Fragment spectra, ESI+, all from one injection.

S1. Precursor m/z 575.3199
{"moz": [136.076,213.124,214.128,235.141,236.154,350.210,447.257,530.299,557.229,575.319], "intensity": [5,40,15,4,4,6,13,10,5,100], "annotation": ["C8H10NO+","","","","","","","C25H41N5NaO6+","","precursor"]}
Annotation: Ion C26H44N6NaO7+, likely [M+Na]+ of C26H44N6O7; structure open. Class: Polypeptides. Another ion of the same compound would help confirm this. Retention 8.2 min.

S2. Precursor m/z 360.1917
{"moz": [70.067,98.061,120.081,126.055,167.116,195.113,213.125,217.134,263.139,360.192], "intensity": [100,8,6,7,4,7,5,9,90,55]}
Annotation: The ion is C19H26N3O4+. Retention 8.2 min.

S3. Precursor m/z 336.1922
{"moz": [77.039,86.097,93.073,103.054,120.081,218.129,223.105,223.117,233.163,261.160], "intensity": [4,36,5,9,100,5,21,5,41,9], "annotation": ["C6H5+","C5H12N+","","C8H7+","C8H10N+","C12H16N3O+","","","C14H21N2O+","C15H21N2O2+"]}
Annotation: Tentatively Ile-Phe-Gly, CCC(C)C(N)C(=O)NC(Cc1ccccc1)C(=O)NCC(=O)O or a related isomer (C17H25N3O4, [M+H]+). Class: Polypeptides. Retention 8.2 min.
Structure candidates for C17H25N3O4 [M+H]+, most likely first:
- 0.29 Ile-Phe-Gly, CCC(C)C(N)C(=O)NC(Cc1ccccc1)C(=O)NCC(=O)O
- 0.71 something else

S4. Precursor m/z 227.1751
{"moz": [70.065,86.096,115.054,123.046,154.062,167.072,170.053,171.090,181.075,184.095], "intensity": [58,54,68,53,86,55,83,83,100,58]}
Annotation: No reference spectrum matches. Formula: undetermined. Small ions: 86.096 C5H12N+, 70.065 C4H8N+. Possible markers: 86.096 (leucine or isoleucine immonium), 70.065 (proline immonium). Retention 8.2 min.

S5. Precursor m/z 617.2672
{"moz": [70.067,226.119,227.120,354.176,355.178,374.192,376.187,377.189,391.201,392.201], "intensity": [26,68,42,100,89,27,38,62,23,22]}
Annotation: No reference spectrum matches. Formula: undetermined. Retention 8.1 min.

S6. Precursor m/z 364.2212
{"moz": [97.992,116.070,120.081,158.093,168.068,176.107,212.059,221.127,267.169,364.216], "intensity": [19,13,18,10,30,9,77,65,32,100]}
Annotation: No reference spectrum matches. Formula: undetermined. Small ions: 120.081 C8H10N+, 116.070 C5H10NO2+. Possible markers: 120.081 (phenylalanine immonium). Retention 8.2 min.

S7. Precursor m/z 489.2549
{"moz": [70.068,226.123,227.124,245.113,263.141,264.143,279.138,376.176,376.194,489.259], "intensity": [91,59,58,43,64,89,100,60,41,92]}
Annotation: Ion C24H34N5O6+, likely [M+H]+ of C24H33N5O6; structure open. Class: Polypeptides. The selected precursor is its M+1 isotope peak. Retention 8.2 min.

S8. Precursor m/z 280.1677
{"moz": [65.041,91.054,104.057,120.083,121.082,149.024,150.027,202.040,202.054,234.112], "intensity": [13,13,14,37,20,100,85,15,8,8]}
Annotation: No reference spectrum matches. Formula: undetermined. Small ions: 91.054 C7H7+. Retention 8.2 min.

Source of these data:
Source given for the study: vinegar
MS platform: Agilent 5977B,  TripleTOF5600
Material: commercial vinegar
Title: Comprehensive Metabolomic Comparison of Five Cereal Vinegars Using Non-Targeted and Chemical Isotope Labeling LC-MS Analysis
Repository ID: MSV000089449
